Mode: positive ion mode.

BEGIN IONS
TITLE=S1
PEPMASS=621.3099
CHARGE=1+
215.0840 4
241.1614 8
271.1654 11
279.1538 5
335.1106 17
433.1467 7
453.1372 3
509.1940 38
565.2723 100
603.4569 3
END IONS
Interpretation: Ion formula C33H51O7P2+; adduct and structure open. A better scan would help confirm this. Some main peaks are unassigned, so the spectrum may be mixed. Retention 2564 s.

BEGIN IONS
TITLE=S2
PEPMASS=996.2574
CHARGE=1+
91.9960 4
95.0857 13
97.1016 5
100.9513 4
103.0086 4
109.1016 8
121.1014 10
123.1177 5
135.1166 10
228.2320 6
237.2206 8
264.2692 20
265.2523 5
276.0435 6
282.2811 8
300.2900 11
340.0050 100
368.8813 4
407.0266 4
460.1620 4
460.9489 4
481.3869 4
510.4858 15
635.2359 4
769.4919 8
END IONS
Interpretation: Small ions: 135.1166 C10H15+, 123.1177 C9H15+, 121.1014 C9H13+, 109.1016 C8H13+, 97.1016 C7H13+, 95.0857 C7H11+. No formula scored well. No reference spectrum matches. Retention 2568 s.

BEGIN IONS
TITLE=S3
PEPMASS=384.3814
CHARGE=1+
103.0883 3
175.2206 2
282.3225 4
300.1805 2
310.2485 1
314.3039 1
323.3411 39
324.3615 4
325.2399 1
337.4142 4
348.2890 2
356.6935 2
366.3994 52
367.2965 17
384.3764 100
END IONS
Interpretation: Best ion formula, uncertain: C24H50NO2+. A better scan would help confirm this. Retention 2592 s.

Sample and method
Organism or sample type: Homo sapiens
Instrument: LTQ Orbitrap Velos
Method: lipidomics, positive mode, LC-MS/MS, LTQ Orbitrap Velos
Material: primary human airway epithelial cells
Treatment: mock infection
Time: 0 h
Extract: MPLEx chloroform/methanol, lipid phase
Dataset: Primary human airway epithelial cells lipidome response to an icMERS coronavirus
